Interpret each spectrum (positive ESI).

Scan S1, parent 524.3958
251.164   100% (C15H23O3+)
489.356   67% (C30H49O5+ (loss of H2O + NH3))
269.172   34%
239.200   33% (C15H27O2+)
471.346   33% (C30H47O4+ (loss of 2 H2O + NH3))
223.171   17%
490.360   13%
524.390   12% (precursor)
221.190   11% (C15H25O+)
507.362   10%
Result: Best ion formula, uncertain: C30H54NO6+. tR 435 s.

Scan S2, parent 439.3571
439.354   100% (precursor)
421.345   36% (C30H45O+ (loss of H2O))
109.100   20% (C8H13+)
421.309   15%
193.159   11% (C13H21O+)
403.300   9%
422.346   8%
403.327   8%
123.120   7%
135.116   7%
Result: Best ion formula, uncertain: C30H47O2+. tR 429 s.

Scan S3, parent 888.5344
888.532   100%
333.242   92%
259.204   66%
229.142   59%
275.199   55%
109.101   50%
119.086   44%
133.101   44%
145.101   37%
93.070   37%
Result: Low-mass fragments fit 145.101 C11H13+, 119.086 C9H11+, 109.101 C8H13+, 93.070 C7H9+. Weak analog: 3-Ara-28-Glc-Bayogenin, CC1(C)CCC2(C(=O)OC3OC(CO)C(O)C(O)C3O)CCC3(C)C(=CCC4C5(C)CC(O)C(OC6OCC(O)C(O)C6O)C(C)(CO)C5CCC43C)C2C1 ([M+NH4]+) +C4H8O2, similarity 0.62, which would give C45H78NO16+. tR 422 s.

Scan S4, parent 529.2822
295.167   100%
249.164   83% (C19H21+)
280.153   65%
277.160   53% (C20H21O+)
293.150   30%
511.335   29%
512.328   29%
311.159   27%
97.065   25% (C6H9O+)
211.111   24% (C15H15O+)
Result: Best ion formula, uncertain: C30H41O8+. tR 408 s.

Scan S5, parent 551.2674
311.163   100% (C20H23O3+)
293.153   62% (C20H21O2+)
265.158   30% (C19H21O+)
275.139   23%
283.168   20% (C19H23O2+)
433.200   16% (C27H29O5+ (loss of C5H10O3))
247.147   15% (C19H19+)
329.175   14% (C20H25O4+)
312.166   13%
161.095   9% (C11H13O+)
Result: Best ion formula, uncertain: C32H39O8+. Class: Prenol lipids. tR 421 s.
Structure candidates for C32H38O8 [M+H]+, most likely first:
CC=C(C)C(=O)OCC1=CC2C(=O)C3(C=C(C)C(O)C3(O)C1O)C(C)CC1C2C1(C)COC(=O)c1ccccc1 (0.15)
CC=C(C)C(=O)OC1C(CO)=CC2C(=O)C3(C=C(C)C(O)C13O)C(C)CC1C2C1(C)COC(=O)c1ccccc1 (0.13)
CC=C(C)C(=O)OC1C(C)C2(O)C(C=C(C)C(O)C3(O)C(=O)C(C)=CC32)C2C(C)(C)C12OC(=O)c1ccccc1 (0.10)
something else (0.62)

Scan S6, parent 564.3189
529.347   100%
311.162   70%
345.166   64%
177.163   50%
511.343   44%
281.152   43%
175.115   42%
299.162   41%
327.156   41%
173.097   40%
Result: Best ion formula, uncertain: C30H46NO9+. A better scan would help confirm this. tR 438 s.

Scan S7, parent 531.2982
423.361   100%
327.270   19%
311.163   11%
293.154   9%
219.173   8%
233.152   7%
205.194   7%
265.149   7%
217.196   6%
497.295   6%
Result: Best ion formula, uncertain: C30H43O8+. Some main peaks are unassigned, so the spectrum may be mixed. tR 433 s.

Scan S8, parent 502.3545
485.324   100% (C30H45O5+ (loss of NH3))
467.314   84% (C30H43O4+ (loss of H2O + NH3))
502.349   39% (precursor)
486.330   23%
449.304   18% (C30H41O3+ (loss of 2 H2O + NH3))
468.320   17%
439.316   11%
484.313   7%
233.156   6%
483.310   5%
Result: Ion C30H48NO5+, likely [M+NH4]+ of C30H44O5; structure open. tR 423 s.

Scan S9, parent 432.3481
415.320   100% (C27H43O3+ (loss of NH3))
397.309   28% (C27H41O2+ (loss of H2O + NH3))
416.326   22%
397.277   11%
379.301   6% (C27H39O+ (loss of 2 H2O + NH3))
414.307   6%
398.313   5%
413.304   5%
235.167   5%
396.293   3%
Result: Ion C27H46NO3+, likely [M+NH4]+ of C27H42O3; structure open. A better scan would help confirm this. tR 426 s.

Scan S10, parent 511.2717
293.153   100% (C20H21O2+)
311.164   96% (C20H23O3+)
511.267   49% (precursor)
411.215   36% (C25H31O5+ (loss of C5H8O2))
275.130   36%
265.158   34% (C19H21O+)
83.049   27% (C5H7O+)
227.105   23% (C15H15O2+)
283.168   17% (C19H23O2+)
393.205   16% (C25H29O4+ (loss of C5H10O3))
Result: Ion C30H39O7+, likely [M+H]+ of C30H38O7; structure open. tR 412 s.

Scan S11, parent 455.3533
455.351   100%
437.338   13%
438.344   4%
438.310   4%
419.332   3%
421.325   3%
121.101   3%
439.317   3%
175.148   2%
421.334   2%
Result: Ion C30H47O3+, likely [M+H]+ of C30H46O3; structure open. tR 432 s.

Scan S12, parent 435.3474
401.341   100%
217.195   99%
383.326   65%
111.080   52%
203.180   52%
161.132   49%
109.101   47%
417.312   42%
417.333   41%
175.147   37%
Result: Precursor loses H2O to 417.333. Low-mass fragments fit 109.101 C8H13+. tR 419 s.

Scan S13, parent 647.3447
295.168   100% (C20H23O2+)
249.163   57% (C19H21+)
277.158   40% (C20H21O+)
171.118   23% (C13H15+)
211.109   19%
83.049   18% (C5H7O+)
97.064   18% (C6H9O+)
259.147   16% (C20H19+)
427.250   15% (C26H35O5+)
313.177   14%
Result: Best ion formula, uncertain: C35H51O11+. tR 409 s.

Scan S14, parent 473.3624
473.361   100% (precursor)
455.351   84% (C30H47O3+ (loss of H2O))
457.328   37%
437.339   35% (C30H45O2+ (loss of 2 H2O))
455.317   34%
456.356   26%
439.322   24% (C29H43O3+ (loss of CH6O))
437.302   17%
438.344   11%
189.163   8%
Result: Best ion formula, uncertain: C30H49O4+. A better scan would help confirm this. tR 416 s.

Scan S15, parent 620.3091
83.049   100% (C5H7O+)
309.145   56%
325.142   54% (C20H21O4+)
297.147   39% (C19H21O3+)
279.138   37% (C19H19O2+)
307.132   36% (C20H19O3+)
123.080   30% (C8H11O+)
159.081   29% (C11H11O+)
251.141   29%
327.160   29% (C20H23O4+)
Result: Best ion formula, uncertain: C32H46NO11+. tR 437 s.

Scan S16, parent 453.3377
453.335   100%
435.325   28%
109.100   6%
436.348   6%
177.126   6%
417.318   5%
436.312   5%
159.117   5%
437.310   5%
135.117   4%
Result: The ion is C30H45O3+. tR 425 s.

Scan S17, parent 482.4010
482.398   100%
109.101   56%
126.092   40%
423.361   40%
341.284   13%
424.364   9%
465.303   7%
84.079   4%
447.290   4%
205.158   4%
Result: Formula candidates: C32H52NO2+ (62% of fragment height). If right, neutral C32H51NO2, [M+H]+. Assuming C32H52NO2+: peaks explained: 423.361 C30H47O+, 341.284 C24H37O+, 205.158 C14H21O+, 126.092 C7H12NO+, 109.101 C8H13+. tR 419 s.

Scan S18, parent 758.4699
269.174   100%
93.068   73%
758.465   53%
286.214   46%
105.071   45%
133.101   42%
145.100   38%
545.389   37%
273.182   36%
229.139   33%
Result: Low-mass fragments fit 105.071 C8H9+. tR 429 s.

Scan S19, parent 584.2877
345.169   100% (C20H25O5+)
123.079   68%
105.033   59% (C7H5O+)
147.081   56%
185.097   54% (C13H13O+)
175.074   52%
173.096   51% (C12H13O+)
243.137   50% (C16H19O2+)
159.079   50%
161.096   47% (C11H13O+)
Result: Best ion formula, uncertain: C32H42NO9+. tR 422 s.

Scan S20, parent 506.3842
455.351   100%
471.345   91% (C30H47O4+ (loss of H2O + NH3))
239.200   82% (C15H27O2+)
489.356   81% (C30H49O5+ (loss of NH3))
453.331   39%
506.383   36% (precursor)
221.189   19% (C15H25O+)
472.348   18%
456.354   17%
437.338   17%
Result: Ion C30H52NO5+, likely [M+NH4]+ of C30H48O5; structure open. tR 417 s.

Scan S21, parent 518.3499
501.320   100% (C30H45O6+ (loss of NH3))
483.310   76% (C30H43O5+ (loss of H2O + NH3))
518.348   66% (precursor)
223.169   54% (C14H23O2+)
177.164   36% (C13H21+)
502.322   21%
465.299   19% (C30H41O4+ (loss of 2 H2O + NH3))
455.316   17% (C29H43O4+ (loss of CH5NO2))
437.305   14% (C29H41O3+ (loss of CH7NO3))
484.316   14%
Result: Best ion formula, uncertain: C30H48NO6+. tR 440 s.

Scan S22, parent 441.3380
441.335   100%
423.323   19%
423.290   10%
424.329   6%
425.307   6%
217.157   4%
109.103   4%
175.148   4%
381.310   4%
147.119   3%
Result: Best ion formula, uncertain: C29H45O3+. tR 411 s.

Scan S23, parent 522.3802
471.346   100%
487.340   93% (C30H47O5+ (loss of H2O + NH3))
505.352   41% (C30H49O6+ (loss of NH3))
522.376   38% (precursor)
469.333   34% (C30H45O4+ (loss of 2 H2O + NH3))
453.334   32%
109.101   30% (C8H13+)
237.185   18% (C15H25O2+)
472.349   16%
459.347   15% (C29H47O4+ (loss of CH5NO2))
Result: The ion is C30H52NO6+. tR 406 s.

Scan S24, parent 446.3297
429.299   100% (C27H41O4+ (loss of NH3))
411.291   45% (C27H39O3+ (loss of H2O + NH3))
446.332   39% (precursor)
430.301   20%
393.279   18% (C27H37O2+ (loss of 2 H2O + NH3))
412.292   16%
428.324   15%
427.315   7%
428.286   7%
409.308   6%
Result: Best ion formula, uncertain: C27H44NO4+. Another ion of the same compound would help confirm this. tR 439 s.

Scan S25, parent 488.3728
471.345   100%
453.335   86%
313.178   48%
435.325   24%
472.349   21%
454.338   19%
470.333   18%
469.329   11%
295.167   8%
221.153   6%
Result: Precursor loses NH3 to 471.345, H2O + NH3 to 453.335. Formula candidates: C28H51NNaO4+ (60% of fragment height). tR 440 s.

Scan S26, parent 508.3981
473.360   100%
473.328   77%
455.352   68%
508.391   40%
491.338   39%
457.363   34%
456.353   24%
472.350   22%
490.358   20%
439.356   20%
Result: Best ion formula, uncertain: C30H54NO5+. A better scan would help confirm this. tR 410 s.

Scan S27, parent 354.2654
159.117   100% (C12H15+ (loss of C8H21NO4))
161.132   87%
105.070   86% (C8H9+)
145.101   83% (C11H13+)
121.101   79%
107.085   78% (C8H11+)
119.085   72% (C9H11+)
173.133   67% (C13H17+ (loss of C7H19NO4))
93.070   66% (C7H9+)
187.148   58% (C14H19+ (loss of C6H17NO4))
Result: Ion C20H36NO4+, likely [M+NH4]+ of C20H32O4; structure open. Class: Prenol lipids. tR 424 s.

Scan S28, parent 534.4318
425.378   100% (C30H49O+ (loss of C6H7NO))
205.195   26% (C15H25+)
426.378   16%
407.367   12% (C30H47+ (loss of C6H9NO2))
217.196   11% (C16H25+)
329.284   9% (C23H37O+)
109.101   7% (C8H13+)
95.086   7% (C7H11+)
207.172   7%
499.303   7%
Result: Best ion formula, uncertain: C36H56NO2+. tR 418 s.

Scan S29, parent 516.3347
233.153   100% (C15H21O2+)
516.332   45% (precursor)
481.297   22% (C30H41O5+ (loss of H2O + NH3))
499.304   19% (C30H43O6+ (loss of NH3))
249.147   14% (C15H21O3+)
499.337   9%
234.154   6%
499.367   6%
500.307   4%
457.368   4%
Result: Best ion formula, uncertain: C30H46NO6+. tR 436 s.

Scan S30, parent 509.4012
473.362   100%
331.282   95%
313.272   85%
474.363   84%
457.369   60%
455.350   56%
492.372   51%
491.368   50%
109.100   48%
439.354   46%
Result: Precursor loses NH3 to 492.372, H2O + NH3 to 474.363. tR 444 s.

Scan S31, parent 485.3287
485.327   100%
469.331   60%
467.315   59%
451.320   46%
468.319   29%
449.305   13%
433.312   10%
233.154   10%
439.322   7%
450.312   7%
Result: The ion is C30H45O5+. tR 438 s.

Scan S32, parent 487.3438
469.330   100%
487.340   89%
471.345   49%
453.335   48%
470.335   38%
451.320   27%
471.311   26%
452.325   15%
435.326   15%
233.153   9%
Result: The ion is C30H47O5+. tR 415 s.

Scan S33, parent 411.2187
311.163   100% (C20H23O3+ (loss of C5H8O2))
411.215   70% (precursor)
293.154   49% (C20H21O2+ (loss of C5H10O3))
265.157   22% (C19H21O+ (loss of C6H10O4))
83.049   20% (C5H7O+)
275.142   20% (C20H19O+ (loss of C5H12O4))
312.167   16%
247.146   12%
251.143   10% (C18H19O+ (loss of C7H12O4))
233.132   10% (C18H17+ (loss of C7H14O5))
Result: Best ion formula, uncertain: C25H31O5+. tR 413 s.

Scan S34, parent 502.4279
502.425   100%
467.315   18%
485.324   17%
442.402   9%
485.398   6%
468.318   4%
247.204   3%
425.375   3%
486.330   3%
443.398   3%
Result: Best ion formula, uncertain: C32H56NO3+. Another ion of the same compound would help confirm this. tR 408 s.

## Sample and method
Source given for the study: eudicotyledons
Mass spectrometer: Maxis II q-TOF
Preparation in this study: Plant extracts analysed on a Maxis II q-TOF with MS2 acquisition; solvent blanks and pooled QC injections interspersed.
Data set: Various plant parts
